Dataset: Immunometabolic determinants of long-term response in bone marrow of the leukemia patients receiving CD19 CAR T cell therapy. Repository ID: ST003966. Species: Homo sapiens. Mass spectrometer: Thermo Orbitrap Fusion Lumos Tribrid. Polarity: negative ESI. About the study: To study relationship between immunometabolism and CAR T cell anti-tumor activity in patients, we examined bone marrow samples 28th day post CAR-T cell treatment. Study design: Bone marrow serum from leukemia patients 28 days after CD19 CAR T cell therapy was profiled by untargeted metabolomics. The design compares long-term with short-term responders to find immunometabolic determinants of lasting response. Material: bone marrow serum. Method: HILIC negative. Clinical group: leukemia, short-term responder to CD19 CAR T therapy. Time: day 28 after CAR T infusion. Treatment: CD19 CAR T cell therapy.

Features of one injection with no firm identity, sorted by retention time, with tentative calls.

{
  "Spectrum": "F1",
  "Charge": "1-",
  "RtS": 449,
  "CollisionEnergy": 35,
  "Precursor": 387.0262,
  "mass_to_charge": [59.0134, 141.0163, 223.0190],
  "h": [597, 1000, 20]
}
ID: Reads as salt cluster ion (C10H15O10Na4-).

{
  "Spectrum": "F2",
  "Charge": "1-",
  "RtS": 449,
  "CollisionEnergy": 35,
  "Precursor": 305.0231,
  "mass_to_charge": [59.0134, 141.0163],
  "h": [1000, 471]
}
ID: Reads as salt cluster ion (C8H12O8Na3-).

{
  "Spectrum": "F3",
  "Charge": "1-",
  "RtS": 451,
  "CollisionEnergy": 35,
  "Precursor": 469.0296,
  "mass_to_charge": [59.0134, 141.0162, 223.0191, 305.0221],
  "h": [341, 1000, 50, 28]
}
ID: Reads as salt cluster ion (C12H18O12Na5-).

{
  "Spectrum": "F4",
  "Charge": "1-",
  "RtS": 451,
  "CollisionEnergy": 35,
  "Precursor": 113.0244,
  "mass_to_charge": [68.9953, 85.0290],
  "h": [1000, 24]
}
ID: Ion C5H5O3-, likely [M-H]- of C5H6O3; structure open. Much of the strong signal is not assigned to this ion. The spectrum may be mixed.

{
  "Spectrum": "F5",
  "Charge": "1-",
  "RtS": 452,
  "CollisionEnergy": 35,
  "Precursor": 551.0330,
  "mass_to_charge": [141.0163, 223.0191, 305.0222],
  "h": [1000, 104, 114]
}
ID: Reads as salt cluster ion (C14H21O14Na6-).

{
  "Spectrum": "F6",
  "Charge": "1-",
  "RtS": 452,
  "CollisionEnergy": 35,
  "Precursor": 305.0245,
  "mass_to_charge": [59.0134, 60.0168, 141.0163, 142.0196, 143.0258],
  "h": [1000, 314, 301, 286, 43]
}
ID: Reads as salt cluster ion (C8H12O8Na3-).

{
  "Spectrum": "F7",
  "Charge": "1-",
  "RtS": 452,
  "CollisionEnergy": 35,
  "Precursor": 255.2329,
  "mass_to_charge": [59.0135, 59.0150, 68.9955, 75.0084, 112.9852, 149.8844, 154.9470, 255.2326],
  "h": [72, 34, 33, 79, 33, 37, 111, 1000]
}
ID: Ion formula probably C16H31O2-. This scan alone may not settle the call.

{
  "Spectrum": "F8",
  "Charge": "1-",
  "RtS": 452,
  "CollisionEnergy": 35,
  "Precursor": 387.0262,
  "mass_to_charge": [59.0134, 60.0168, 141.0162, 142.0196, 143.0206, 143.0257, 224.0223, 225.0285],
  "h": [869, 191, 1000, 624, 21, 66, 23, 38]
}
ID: Reads as salt cluster ion (C10H15O10Na4-).

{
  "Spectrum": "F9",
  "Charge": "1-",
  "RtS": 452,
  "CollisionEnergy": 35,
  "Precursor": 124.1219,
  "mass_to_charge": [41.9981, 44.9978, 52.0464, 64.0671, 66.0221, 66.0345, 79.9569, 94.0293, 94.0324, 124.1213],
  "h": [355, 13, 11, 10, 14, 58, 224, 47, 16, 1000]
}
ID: Reads as inorganic or metal-containing ion. This scan alone may not settle the call.

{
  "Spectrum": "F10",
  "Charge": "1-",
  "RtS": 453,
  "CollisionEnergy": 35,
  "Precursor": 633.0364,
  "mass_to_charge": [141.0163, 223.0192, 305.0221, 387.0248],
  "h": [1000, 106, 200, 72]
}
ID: Reads as salt cluster ion (C16H24O16Na7-).

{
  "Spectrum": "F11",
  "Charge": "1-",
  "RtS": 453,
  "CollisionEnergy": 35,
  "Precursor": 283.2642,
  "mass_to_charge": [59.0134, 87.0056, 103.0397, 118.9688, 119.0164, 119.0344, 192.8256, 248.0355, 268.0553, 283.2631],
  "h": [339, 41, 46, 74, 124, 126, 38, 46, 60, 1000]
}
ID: Ion C18H35O2-, likely [M-H]- of C18H36O2; structure open.

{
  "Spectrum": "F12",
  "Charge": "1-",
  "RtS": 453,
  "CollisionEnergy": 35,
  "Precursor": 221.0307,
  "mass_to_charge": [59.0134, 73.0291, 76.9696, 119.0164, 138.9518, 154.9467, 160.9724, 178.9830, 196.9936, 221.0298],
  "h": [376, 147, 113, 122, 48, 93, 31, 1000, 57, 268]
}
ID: Ranked ion formulas (unconfirmed): C8H13O3S2- (78% of fragment height). Mass differences fit C3H6 to 178.9830. Fragments with one fitting formula: 73.0291 C3H5O2-, 59.0134 C2H3O2-.

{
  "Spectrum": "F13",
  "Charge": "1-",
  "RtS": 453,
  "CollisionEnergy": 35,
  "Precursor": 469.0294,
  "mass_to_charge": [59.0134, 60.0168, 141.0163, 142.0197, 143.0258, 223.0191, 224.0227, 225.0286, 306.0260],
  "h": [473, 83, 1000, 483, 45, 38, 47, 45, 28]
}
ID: Reads as salt cluster ion (C12H18O12Na5-).

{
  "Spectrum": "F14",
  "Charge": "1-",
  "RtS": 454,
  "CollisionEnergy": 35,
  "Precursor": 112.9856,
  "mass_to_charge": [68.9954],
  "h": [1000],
  "ion": ["CF3- (CO2 lost)"]
}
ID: [M-H]- of C2HF3O2; a weak lead is Trifluoroacetic acid, O=C(O)C(F)(F)F or something close to it. Class: Carboxylic acids and derivatives.
Structure candidates for C2HF3O2 [M-H]-, most likely first: Trifluoroacetic acid, O=C(O)C(F)(F)F, p=0.49; not listed, p=0.51

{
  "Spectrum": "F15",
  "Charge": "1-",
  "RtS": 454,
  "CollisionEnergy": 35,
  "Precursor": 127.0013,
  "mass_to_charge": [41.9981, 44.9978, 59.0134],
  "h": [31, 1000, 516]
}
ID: Reads as salt cluster ion (C3H4O4Na-).

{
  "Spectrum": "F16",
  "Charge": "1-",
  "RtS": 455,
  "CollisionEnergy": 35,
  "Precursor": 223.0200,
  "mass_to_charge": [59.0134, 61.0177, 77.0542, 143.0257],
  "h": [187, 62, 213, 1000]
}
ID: Reads as salt cluster ion (C6H9O6Na2-). This scan alone may not settle the call.

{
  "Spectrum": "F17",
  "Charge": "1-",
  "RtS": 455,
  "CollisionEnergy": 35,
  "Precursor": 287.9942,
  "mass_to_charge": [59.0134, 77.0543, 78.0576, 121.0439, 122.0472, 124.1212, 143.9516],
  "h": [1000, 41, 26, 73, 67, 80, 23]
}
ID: Ranked ion formulas (unconfirmed): C8H8N3O5P2- (39% of fragment height). Fragments with one fitting formula: 59.0134 C2H3O2-.

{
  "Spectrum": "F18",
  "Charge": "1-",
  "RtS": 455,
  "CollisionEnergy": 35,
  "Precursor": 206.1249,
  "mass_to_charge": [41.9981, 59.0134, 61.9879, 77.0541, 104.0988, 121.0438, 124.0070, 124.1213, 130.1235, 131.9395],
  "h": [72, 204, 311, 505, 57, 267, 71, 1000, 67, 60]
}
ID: No annotation.

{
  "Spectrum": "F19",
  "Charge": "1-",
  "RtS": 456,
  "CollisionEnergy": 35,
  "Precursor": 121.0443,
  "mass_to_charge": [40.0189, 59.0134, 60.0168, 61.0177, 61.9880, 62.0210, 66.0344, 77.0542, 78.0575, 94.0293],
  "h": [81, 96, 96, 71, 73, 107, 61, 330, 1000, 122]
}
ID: Mass differences fit CO2 to 77.0542.

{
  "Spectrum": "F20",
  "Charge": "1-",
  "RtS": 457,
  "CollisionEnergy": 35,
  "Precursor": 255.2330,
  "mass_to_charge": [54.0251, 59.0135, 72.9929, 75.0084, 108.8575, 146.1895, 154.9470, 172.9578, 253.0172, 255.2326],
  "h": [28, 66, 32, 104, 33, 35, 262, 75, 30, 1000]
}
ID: Ion C16H31O2-, likely [M-H]- of C16H32O2; structure open.

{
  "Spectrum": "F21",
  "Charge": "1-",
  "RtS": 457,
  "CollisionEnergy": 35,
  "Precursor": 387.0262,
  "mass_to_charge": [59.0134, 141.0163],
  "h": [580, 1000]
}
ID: Reads as salt cluster ion (C10H15O10Na4-).

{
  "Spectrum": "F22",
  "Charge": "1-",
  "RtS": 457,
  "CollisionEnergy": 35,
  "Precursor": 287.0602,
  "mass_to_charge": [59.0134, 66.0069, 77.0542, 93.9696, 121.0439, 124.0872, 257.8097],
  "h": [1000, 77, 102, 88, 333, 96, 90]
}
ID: Fragments with one fitting formula: 59.0134 C2H3O2-.

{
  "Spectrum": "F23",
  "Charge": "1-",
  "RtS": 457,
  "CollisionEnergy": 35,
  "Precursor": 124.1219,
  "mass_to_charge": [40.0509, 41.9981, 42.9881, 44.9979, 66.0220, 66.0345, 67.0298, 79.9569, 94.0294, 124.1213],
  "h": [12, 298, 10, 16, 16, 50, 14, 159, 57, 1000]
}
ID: Unassigned.

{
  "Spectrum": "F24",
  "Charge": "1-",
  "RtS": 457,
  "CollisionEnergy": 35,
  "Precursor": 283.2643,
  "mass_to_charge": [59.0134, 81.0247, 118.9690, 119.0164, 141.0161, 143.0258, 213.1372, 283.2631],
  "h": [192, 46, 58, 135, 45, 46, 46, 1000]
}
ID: Ion C18H35O2-, likely [M-H]- of C18H36O2; structure open.

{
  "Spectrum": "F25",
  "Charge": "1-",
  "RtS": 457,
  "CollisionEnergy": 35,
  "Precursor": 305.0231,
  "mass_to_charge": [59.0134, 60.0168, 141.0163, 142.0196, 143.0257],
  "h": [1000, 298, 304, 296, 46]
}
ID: Reads as salt cluster ion (C8H12O8Na3-).

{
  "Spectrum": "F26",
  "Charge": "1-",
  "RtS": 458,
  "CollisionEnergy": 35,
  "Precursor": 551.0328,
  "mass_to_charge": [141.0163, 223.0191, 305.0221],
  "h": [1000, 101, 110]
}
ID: Reads as salt cluster ion (C14H21O14Na6-).

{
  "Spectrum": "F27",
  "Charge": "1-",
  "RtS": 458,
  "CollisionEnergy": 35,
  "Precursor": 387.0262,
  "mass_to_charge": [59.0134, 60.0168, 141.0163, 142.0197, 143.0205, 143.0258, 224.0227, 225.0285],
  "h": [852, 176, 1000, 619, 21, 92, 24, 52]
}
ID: Reads as salt cluster ion (C10H15O10Na4-).

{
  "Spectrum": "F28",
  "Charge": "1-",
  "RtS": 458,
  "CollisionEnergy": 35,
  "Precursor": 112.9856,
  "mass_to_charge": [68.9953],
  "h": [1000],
  "ion": ["CF3- (CO2 lost)"]
}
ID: [M-H]- of C2HF3O2, probably Trifluoroacetic acid, O=C(O)C(F)(F)F. Class: Carboxylic acids and derivatives.
Structure candidates for C2HF3O2 [M-H]-, most likely first: Trifluoroacetic acid, O=C(O)C(F)(F)F, p=0.76; not listed, p=0.24

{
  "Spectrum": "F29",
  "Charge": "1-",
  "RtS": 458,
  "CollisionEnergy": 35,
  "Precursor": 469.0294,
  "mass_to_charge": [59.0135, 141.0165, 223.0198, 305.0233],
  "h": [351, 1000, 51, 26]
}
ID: Reads as salt cluster ion (C12H18O12Na5-).

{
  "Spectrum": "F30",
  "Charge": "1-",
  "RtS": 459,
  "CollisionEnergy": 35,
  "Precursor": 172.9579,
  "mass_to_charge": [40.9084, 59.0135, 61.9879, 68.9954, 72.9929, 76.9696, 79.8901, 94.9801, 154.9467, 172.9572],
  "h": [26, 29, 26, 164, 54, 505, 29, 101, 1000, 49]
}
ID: Reads as inorganic or metal-containing ion.

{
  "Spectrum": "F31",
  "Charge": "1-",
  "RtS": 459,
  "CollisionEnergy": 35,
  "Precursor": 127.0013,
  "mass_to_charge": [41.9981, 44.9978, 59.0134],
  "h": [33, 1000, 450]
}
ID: Reads as salt cluster ion (C3H4O4Na-).

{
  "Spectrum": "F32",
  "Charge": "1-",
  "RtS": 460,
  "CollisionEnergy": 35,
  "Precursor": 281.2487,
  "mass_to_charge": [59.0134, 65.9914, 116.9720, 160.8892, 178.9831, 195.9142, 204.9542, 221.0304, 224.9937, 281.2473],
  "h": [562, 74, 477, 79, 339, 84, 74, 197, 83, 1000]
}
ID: Likely the lipid FA 18:1 (C18H34O2, [M-H]-).

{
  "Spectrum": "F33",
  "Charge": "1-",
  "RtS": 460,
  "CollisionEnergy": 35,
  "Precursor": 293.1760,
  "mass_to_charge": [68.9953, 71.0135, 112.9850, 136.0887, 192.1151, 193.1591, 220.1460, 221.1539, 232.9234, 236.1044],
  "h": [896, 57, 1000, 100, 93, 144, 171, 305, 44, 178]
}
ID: Ion C17H25O4-, likely [M-H]- of C17H26O4; structure open. Much of the strong signal is not assigned to this ion.

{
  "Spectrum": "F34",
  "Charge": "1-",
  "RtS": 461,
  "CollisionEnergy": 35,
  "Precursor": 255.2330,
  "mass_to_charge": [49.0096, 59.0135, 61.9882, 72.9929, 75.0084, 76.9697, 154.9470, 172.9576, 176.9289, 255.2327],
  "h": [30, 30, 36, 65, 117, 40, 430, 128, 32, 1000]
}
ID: Ion C16H31O2-, likely [M-H]- of C16H32O2; structure open.
